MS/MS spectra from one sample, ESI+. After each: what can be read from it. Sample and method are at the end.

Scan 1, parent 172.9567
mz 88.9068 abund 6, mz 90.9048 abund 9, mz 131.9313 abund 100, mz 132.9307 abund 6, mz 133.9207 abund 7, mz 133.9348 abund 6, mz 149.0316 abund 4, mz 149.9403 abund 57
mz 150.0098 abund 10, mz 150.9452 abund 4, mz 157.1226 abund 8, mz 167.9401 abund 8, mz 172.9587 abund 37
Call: Reads as inorganic or metal-containing ion. Confidence 0.80. RT = 311 s

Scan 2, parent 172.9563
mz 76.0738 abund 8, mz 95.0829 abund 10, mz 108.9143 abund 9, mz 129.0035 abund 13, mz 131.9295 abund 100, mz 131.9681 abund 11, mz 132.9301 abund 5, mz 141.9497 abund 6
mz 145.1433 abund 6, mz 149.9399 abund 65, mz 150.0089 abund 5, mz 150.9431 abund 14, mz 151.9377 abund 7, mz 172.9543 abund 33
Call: Reads as inorganic or metal-containing ion. Confidence 0.80. RT = 312 s

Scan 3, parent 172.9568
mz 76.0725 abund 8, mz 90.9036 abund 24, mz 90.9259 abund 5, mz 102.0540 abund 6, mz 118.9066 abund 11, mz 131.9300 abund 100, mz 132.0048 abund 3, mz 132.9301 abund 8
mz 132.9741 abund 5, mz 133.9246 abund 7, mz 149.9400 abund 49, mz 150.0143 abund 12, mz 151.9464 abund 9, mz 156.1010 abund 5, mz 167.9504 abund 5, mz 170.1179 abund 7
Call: Reads as inorganic or metal-containing ion. Confidence 0.80. RT = 314 s

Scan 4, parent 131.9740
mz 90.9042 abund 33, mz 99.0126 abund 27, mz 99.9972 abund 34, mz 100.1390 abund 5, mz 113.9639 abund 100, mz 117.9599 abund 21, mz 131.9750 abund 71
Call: Reads as inorganic or metal-containing ion. This scan alone may not settle the call. Confidence 0.53. RT = 314 s

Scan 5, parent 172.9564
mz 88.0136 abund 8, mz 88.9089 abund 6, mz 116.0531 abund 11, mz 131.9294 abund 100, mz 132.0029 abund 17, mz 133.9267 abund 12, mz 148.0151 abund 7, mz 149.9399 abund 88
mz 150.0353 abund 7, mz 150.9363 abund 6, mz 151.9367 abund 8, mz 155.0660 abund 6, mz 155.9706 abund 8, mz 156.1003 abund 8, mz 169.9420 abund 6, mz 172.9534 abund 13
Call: Reads as inorganic or metal-containing ion. Confidence 0.80. RT = 315 s

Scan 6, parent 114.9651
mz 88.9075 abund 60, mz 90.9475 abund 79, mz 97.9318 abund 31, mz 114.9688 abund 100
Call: Reads as inorganic or metal-containing ion. This scan alone may not settle the call. Confidence 0.65. RT = 315 s

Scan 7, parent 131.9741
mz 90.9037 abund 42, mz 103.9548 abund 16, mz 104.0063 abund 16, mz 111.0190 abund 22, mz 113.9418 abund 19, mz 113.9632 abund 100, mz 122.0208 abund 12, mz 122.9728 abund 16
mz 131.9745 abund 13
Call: Reads as inorganic or metal-containing ion. This scan alone may not settle the call. Confidence 0.64. RT = 315 s

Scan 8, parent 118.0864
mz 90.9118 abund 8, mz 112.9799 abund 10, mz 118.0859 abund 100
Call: Tentative composition C5H12NO2+. RT = 316 s

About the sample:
Organism or sample type: Homo sapiens
Mass spectrometer: maXis
Method: C18 reverse phase, ESI positive, maXis
Material: saliva
Clinical group: severe dental caries
Dentition stage: Primary
Extract: methanol-water (4:1)
Title: Children Saliva
Keywords: Saliva Childhood Caries Health
